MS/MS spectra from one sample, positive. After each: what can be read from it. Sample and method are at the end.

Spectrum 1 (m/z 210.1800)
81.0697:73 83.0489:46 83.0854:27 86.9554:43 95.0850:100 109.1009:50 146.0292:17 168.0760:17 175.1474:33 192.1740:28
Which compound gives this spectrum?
Unassigned. tR 9.3 min.

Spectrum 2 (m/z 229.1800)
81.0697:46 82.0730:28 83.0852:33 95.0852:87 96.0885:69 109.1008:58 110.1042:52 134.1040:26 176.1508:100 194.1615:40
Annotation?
Likely formula C13H24O3 ([M+H]+, ion C13H25O3+). Much of the strong signal is not assigned to this ion. tR 9.4 min.

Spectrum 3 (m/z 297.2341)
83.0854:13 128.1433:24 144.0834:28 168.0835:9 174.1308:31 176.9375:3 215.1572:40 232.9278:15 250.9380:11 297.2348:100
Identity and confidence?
Ranked ion formulas (unconfirmed): C17H33N2S+, score 0.37. Fragments with one fitting formula: 128.1433 C8H18N+, 83.0854 C6H11+. tR 9.4 min.

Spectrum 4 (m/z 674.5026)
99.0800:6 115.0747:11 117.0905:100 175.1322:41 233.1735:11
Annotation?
Likely PPG (11), CC(O)COC(C)COC(C)COC(C)COC(C)COC(C)COC(C)COC(C)COC(C)COC(C)COC(C)CO (C33H68O12, [M+NH4]+). Likely class: Organooxygen compounds. tR 9.5 min.
Possible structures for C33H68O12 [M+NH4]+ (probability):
- PPG (11), CC(O)COC(C)COC(C)COC(C)COC(C)COC(C)COC(C)COC(C)COC(C)COC(C)COC(C)CO: 71%
- none of these: 29%
Fragment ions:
- 99.0800 C6H11O+
- 115.0747 C6H11O2+
- 117.0905 C6H13O2+
- 175.1322 C9H19O3+
- 233.1735 C12H25O4+

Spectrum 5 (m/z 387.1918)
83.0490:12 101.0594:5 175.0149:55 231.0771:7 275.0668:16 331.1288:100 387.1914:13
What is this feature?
Best ion formula, uncertain: C21H27N2O5+. tR 9.5 min.

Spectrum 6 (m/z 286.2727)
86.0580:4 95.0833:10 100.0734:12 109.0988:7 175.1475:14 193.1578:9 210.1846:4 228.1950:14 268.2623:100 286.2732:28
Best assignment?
Composition C17H36NO2+; not identified further. This scan alone may not settle the call. tR 9.5 min.
Fragment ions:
- 228.1950 C13H26NO2+ (loss of C4H10)
- 268.2623 C17H34NO+ (loss of H2O)
- 286.2732 precursor

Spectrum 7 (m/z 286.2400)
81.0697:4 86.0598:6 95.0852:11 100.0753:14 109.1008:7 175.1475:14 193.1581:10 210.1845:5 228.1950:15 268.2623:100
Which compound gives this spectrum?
Fragments with one fitting formula: 86.0598 C4H8NO+. tR 9.5 min.

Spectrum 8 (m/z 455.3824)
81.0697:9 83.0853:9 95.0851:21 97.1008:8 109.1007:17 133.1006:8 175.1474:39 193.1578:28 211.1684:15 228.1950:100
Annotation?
Best ion formula, uncertain: C26H51N2O4+. tR 9.6 min.
Fragment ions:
- 81.0697 C6H9+
- 83.0853 C6H11+
- 95.0851 C7H11+
- 97.1008 C7H13+
- 109.1007 C8H13+
- 133.1006 C10H13+
- 175.1474 C13H19+
- 193.1578 C13H21O+
- 211.1684 C13H23O2+
- 228.1950 C13H26NO2+

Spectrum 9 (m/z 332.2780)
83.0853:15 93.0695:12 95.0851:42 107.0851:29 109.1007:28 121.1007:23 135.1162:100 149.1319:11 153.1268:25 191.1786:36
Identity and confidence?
Likely formula C18H34O4 ([M+NH4]+, ion C18H38NO4+). tR 9.6 min.
Possible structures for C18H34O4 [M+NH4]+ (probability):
- CC(C)CC(C)(C#CC(C)(CC(C)C)OCCO)OCCO: 29%
- none of these: 71%
Fragment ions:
- 83.0853 C6H11+
- 93.0695 C7H9+
- 95.0851 C7H11+
- 107.0851 C8H11+
- 109.1007 C8H13+
- 121.1007 C9H13+
- 135.1162 C10H15+
- 149.1319 C11H17+
- 153.1268 C10H17O+

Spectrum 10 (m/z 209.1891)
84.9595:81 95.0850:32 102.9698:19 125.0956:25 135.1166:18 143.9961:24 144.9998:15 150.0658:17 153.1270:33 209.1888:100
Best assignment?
Composition C14H25O+; not identified further. tR 9.6 min.

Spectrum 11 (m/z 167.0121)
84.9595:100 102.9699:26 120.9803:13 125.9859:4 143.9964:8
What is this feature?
Likely inorganic or metal-containing ion. tR 9.8 min.

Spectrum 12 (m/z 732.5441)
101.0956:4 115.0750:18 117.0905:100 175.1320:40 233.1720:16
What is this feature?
Likely PPG (12), CC(O)COC(C)COC(C)COC(C)COC(C)COC(C)COC(C)COC(C)COC(C)COC(C)COC(C)COC(C)CO (C36H74O13, [M+NH4]+). Likely class: Organooxygen compounds. tR 9.8 min.
Possible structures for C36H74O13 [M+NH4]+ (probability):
- PPG (12), CC(O)COC(C)COC(C)COC(C)COC(C)COC(C)COC(C)COC(C)COC(C)COC(C)COC(C)COC(C)CO: 89%
- none of these: 11%
Fragment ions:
- 101.0956 C6H13O+
- 115.0750 C6H11O2+
- 117.0905 C6H13O2+
- 175.1320 C9H19O3+

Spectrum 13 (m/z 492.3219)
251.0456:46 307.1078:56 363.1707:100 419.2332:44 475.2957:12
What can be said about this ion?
Tentatively bis(2,4-ditert-butylphenyl) hydrogen phosphate, CC(C)(C)c1ccc(OP(=O)(O)Oc2ccc(C(C)(C)C)cc2C(C)(C)C)c(C(C)(C)C)c1 (C28H43O4P, [M+NH4]+). Likely class: Organic phosphoric acids and derivatives. tR 9.8 min.
Possible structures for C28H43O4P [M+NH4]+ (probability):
- bis(2,4-ditert-butylphenyl) hydrogen phosphate, CC(C)(C)c1ccc(OP(=O)(O)Oc2ccc(C(C)(C)C)cc2C(C)(C)C)c(C(C)(C)C)c1: 64%
- bis(2,6-ditert-butylphenyl) hydrogen phosphate, CC(C)(C)c1cccc(C(C)(C)C)c1OP(=O)(O)Oc1c(C(C)(C)C)cccc1C(C)(C)C: 4%
- bis(3,5-ditert-butylphenyl) hydrogen phosphate, CC(C)(C)c1cc(OP(=O)(O)Oc2cc(C(C)(C)C)cc(C(C)(C)C)c2)cc(C(C)(C)C)c1: 3%
- none of these: 29%
Fragment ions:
- 251.0456 C12H12O4P+
- 307.1078 C16H20O4P+
- 363.1707 C20H28O4P+
- 419.2332 C24H36O4P+ (loss of C4H11N)
- 475.2957 C28H44O4P+ (loss of NH3)

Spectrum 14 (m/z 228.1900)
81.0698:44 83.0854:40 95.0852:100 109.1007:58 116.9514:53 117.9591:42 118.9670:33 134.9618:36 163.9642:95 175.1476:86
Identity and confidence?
No confident match or formula. tR 9.9 min.

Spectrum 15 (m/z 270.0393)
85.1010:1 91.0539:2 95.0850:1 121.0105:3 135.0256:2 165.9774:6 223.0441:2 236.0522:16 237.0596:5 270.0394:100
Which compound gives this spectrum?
Likely formula C15H11NS2 ([M+H]+, ion C15H12NS2+). Likely class: Benzothiazoles. tR 9.9 min.
Fragment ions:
- 91.0539 C7H7+
- 121.0105 C7H5S+
- 135.0256 C8H7S+
- 165.9774 C7H4NS2+
- 223.0441 C14H9NS+•
- 236.0522 C15H10NS+ (loss of H2S)
- 237.0596 C15H11NS+•
- 270.0394 precursor

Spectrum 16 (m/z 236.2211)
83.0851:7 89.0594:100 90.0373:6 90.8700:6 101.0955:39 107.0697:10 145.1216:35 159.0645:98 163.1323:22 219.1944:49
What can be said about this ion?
Likely 1-[2-(2-butoxyethoxy)ethoxy]butane, CCCCOCCOCCOCCCC (C12H26O3, [M+NH4]+). Likely class: Organooxygen compounds. tR 9.9 min.
Possible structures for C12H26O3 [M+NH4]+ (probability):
- 1-[2-(2-butoxyethoxy)ethoxy]butane, CCCCOCCOCCOCCCC: 78%
- none of these: 22%
Fragment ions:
- 83.0851 C6H11+
- 101.0955 C6H13O+ (piece *CCOCCCC)
- 107.0697 C4H11O3+
- 163.1323 C8H19O3+ (piece *OCCOCCOCCCC)
- 219.1944 C12H27O3+ (loss of NH3)

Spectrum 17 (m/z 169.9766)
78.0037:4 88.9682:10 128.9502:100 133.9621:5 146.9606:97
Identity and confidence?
Likely inorganic or metal-containing ion. tR 9.9 min.

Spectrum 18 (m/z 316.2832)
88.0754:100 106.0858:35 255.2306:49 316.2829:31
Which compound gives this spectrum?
[M+H]+ of C18H37NO3; probably N,N-bis(2-hydroxyethyl)tetradecanamide, CCCCCCCCCCCCCC(=O)N(CCO)CCO or a near isomer. Likely class: Fatty Acyls. tR 9.9 min.
Possible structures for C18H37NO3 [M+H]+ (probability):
- N,N-bis(2-hydroxyethyl)tetradecanamide, CCCCCCCCCCCCCC(=O)N(CCO)CCO: 72%
- none of these: 28%
Fragment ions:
- 88.0754 C4H10NO+
- 106.0858 C4H12NO2+
- 255.2306 C16H31O2+ (loss of C2H7NO)
- 316.2829 precursor

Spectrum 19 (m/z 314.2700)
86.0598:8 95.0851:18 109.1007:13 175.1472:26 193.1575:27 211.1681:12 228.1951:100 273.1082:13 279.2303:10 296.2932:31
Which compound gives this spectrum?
Fragments with one fitting formula: 109.1007 C8H13+, 95.0851 C7H11+, 86.0598 C4H8NO+. tR 9.9 min.

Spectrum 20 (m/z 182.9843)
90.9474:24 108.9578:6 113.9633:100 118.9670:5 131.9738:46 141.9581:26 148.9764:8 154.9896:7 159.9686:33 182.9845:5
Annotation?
Probably not a sample metabolite as such: iron adduct ion, FeC5H7N2O2+. tR 9.9 min.

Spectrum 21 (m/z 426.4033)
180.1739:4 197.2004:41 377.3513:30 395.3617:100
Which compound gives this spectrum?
Ranked ion formulas (unconfirmed): C25H52N3O2+, score 0.60. Top candidate: [M+H]+ of C25H51N3O2. If C25H52N3O2+: main product ions: 395.3617 C24H47N2O2+, 377.3513 C24H45N2O+, 197.2004 C12H25N2+, 180.1739 C12H22N+. Neutral losses: CH5N to 395.3617. tR 10.0 min.

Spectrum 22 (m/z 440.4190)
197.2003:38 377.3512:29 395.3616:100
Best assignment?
Ranked ion formulas (unconfirmed): C26H54N3O2+, score 0.85. Top candidate: [M+H]+ of C26H53N3O2. If C26H54N3O2+: main product ions: 395.3616 C24H47N2O2+, 377.3512 C24H45N2O+, 197.2003 C12H25N2+. Neutral losses: C2H7N to 395.3616. tR 10.0 min.

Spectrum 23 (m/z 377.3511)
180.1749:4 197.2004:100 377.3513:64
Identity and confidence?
Best ion formula, uncertain: C24H45N2O+. tR 10.0 min.
Possible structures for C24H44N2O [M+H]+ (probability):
- CCC1CCC(C(=O)N2CCC(CCC3CCN(C(C)C)CC3)CC2)CC1: 11%
- none of these: 89%
Fragment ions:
- 180.1749 C12H22N+
- 197.2004 C12H25N2+
- 377.3513 precursor

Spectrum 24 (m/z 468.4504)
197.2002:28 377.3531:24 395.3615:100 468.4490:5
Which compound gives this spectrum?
Ranked ion formulas (unconfirmed): C28H58N3O2+, score 0.43. tR 10.0 min.

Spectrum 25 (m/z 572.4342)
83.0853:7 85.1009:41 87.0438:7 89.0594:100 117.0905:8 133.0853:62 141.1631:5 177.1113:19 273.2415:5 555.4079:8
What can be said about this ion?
[M+NH4]+ of C28H58O10; a weak lead is CCCCCCCCCCOCCOCCOCCOCCOCCOCCOCCOCCOCCO or something close to it. Likely class: Organooxygen compounds. tR 10.0 min.
Possible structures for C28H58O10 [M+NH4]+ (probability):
- CCCCCCCCCCOCCOCCOCCOCCOCCOCCOCCOCCOCCO: 52%
- CC(C)CCCCCCCOCCOCCOCCOCCOCCOCCOCCOCCOCCO: 4%
- none of these: 44%
Fragment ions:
- 83.0853 C6H11+
- 85.1009 C6H13+
- 87.0438 C4H7O2+
- 89.0594 C4H9O2+
- 117.0905 C6H13O2+
- 133.0853 C6H13O3+
- 141.1631 C10H21+
- 177.1113 C8H17O4+
- 273.2415 C16H33O3+
- 555.4079 C28H59O10+ (loss of NH3)

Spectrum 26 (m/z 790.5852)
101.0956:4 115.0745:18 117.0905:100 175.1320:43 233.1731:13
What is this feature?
Likely CC(O)COC(C)COC(C)COC(C)COC(C)COC(C)COC(C)COC(C)COC(C)COC(C)COC(C)COC(C)COC(C)CO (C39H80O14, [M+NH4]+). Likely class: Organooxygen compounds. tR 10.1 min.
Possible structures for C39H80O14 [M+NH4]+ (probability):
- CC(O)COC(C)COC(C)COC(C)COC(C)COC(C)COC(C)COC(C)COC(C)COC(C)COC(C)COC(C)COC(C)CO: 75%
- none of these: 25%
Fragment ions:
- 101.0956 C6H13O+
- 115.0745 C6H11O2+
- 117.0905 C6H13O2+
- 175.1320 C9H19O3+
- 233.1731 C12H25O4+

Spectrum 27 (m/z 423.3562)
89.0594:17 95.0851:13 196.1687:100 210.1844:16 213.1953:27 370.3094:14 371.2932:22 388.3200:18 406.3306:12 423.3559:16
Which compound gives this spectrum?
Composition C25H47N2O3+; not identified further. This scan alone may not settle the call. tR 10.1 min.
Fragment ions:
- 95.0851 C7H11+
- 196.1687 C12H22NO+
- 210.1844 C13H24NO+
- 213.1953 C12H25N2O+
- 370.3094 C25H40NO+ (loss of 2 H2O + NH3)
- 388.3200 C25H42NO2+ (loss of H2O + NH3)
- 406.3306 C25H44NO3+ (loss of NH3)
- 423.3559 precursor

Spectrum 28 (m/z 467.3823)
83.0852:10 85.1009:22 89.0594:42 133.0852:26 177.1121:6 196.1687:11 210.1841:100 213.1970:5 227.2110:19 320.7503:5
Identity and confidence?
Fragments with one fitting formula: 133.0852 C6H13O3+, 89.0594 C4H9O2+, 85.1009 C6H13+, 83.0852 C6H11+. Often a marker: 133.0852 (polyethylene glycol unit), 89.0594 (polyethylene glycol unit); isomers are possible. tR 10.1 min.

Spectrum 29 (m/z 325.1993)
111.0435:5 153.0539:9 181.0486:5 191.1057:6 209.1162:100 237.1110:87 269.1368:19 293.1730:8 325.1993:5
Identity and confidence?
Likely formula C18H28O5 ([M+H]+, ion C18H29O5+). tR 10.1 min.
Fragment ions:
- 111.0435 C6H7O2+
- 153.0539 C8H9O3+
- 181.0486 C9H9O4+
- 191.1057 C12H15O2+
- 209.1162 C12H17O3+
- 237.1110 C13H17O4+ (loss of C5H12O)
- 269.1368 C14H21O5+ (loss of C4H8)
- 293.1730 C17H25O4+ (loss of CH4O)
- 325.1993 precursor

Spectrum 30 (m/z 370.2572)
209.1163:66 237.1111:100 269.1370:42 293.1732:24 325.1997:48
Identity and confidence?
Best ion formula, uncertain: C20H36NO5+. tR 10.1 min.
Fragment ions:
- 209.1163 C12H17O3+
- 269.1370 C14H21O5+
- 293.1732 C17H25O4+ (loss of C3H11NO)
- 325.1997 C18H29O5+ (loss of C2H7N)

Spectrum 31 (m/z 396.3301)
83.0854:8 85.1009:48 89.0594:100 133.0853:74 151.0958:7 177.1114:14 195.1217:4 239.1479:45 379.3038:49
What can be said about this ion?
[M+NH4]+ of C20H42O6; a weak lead is 2-[2-[2-[2-(2-decoxyethoxy)ethoxy]ethoxy]ethoxy]ethanol, CCCCCCCCCCOCCOCCOCCOCCOCCO or something close to it. Likely class: Organooxygen compounds. tR 10.1 min.
Possible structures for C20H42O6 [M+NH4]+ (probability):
- 2-[2-[2-[2-(2-decoxyethoxy)ethoxy]ethoxy]ethoxy]ethanol, CCCCCCCCCCOCCOCCOCCOCCOCCO: 51%
- CCCCC(C)CCCCOCCOCCOCCOCCOCCO: 6%
- CCCCCCC(C)CCOCCOCCOCCOCCOCCO: 5%
- CC(C)CCCCCCCOCCOCCOCCOCCOCCO: 4%
- CCCCCC(C)CCCOCCOCCOCCOCCOCCO: 4%
- none of these: 30%
Fragment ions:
- 83.0854 C6H11+
- 85.1009 C6H13+
- 89.0594 C4H9O2+
- 133.0853 C6H13O3+
- 151.0958 C6H15O4+
- 177.1114 C8H17O4+
- 195.1217 C8H19O5+
- 239.1479 C10H23O6+
- 379.3038 C20H43O6+ (loss of NH3)

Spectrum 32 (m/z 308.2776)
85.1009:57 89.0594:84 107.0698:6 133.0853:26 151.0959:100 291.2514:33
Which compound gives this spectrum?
[M+NH4]+ of C16H34O4; a weak lead is 2-[2-(2-decoxyethoxy)ethoxy]ethanol, CCCCCCCCCCOCCOCCOCCO or something close to it. Likely class: Organooxygen compounds. tR 10.1 min.
Possible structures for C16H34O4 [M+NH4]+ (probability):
- 2-[2-(2-decoxyethoxy)ethoxy]ethanol, CCCCCCCCCCOCCOCCOCCO: 56%
- 2-[2-[2-(8-methylnonoxy)ethoxy]ethoxy]ethanol, CC(C)CCCCCCCOCCOCCOCCO: 11%
- none of these: 33%
Fragment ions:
- 85.1009 C6H13+
- 107.0698 C4H11O3+
- 151.0959 C6H15O4+
- 291.2514 C16H35O4+ (loss of NH3)

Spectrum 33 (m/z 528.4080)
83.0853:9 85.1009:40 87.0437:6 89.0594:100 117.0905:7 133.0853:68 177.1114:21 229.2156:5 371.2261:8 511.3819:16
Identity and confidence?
[M+NH4]+ of C26H54O9; a weak lead is CCCCCCCCCCOCCOCCOCCOCCOCCOCCOCCOCCO or something close to it. Likely class: Organooxygen compounds. tR 10.1 min.
Possible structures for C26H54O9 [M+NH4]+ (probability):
- CCCCCCCCCCOCCOCCOCCOCCOCCOCCOCCOCCO: 70%
- none of these: 30%
Fragment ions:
- 83.0853 C6H11+
- 85.1009 C6H13+
- 87.0437 C4H7O2+
- 89.0594 C4H9O2+
- 117.0905 C6H13O2+
- 133.0853 C6H13O3+
- 177.1114 C8H17O4+
- 229.2156 C14H29O2+
- 371.2261 C16H35O9+
- 511.3819 C26H55O9+ (loss of NH3)

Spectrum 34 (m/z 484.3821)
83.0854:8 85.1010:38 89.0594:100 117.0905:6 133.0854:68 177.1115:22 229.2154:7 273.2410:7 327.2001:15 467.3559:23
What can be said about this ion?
[M+NH4]+ of C24H50O8; a weak lead is CCCCCCCCCCOCCOCCOCCOCCOCCOCCOCCO or something close to it. tR 10.1 min.
Possible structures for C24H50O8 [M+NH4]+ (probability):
- CCCCCCCCCCOCCOCCOCCOCCOCCOCCOCCO: 66%
- none of these: 34%
Fragment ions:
- 83.0854 C6H11+
- 85.1010 C6H13+
- 89.0594 C4H9O2+
- 117.0905 C6H13O2+
- 133.0854 C6H13O3+
- 177.1115 C8H17O4+
- 229.2154 C14H29O2+
- 327.2001 C14H31O8+
- 467.3559 C24H51O8+ (loss of NH3)

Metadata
Source given for the study: environmental samples
Mass spectrometer: Q Exactive
Study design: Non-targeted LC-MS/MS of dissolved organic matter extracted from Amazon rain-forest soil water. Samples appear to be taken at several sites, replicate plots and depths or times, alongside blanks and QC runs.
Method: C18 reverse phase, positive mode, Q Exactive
Extract: solid phase extraction (PPL), methanol
Material: soil dissolved organic matter
Data set: Soil DOM
Tags: DOM, Dissolved Organic Matter, Environmnetal Metabolomics, Soil
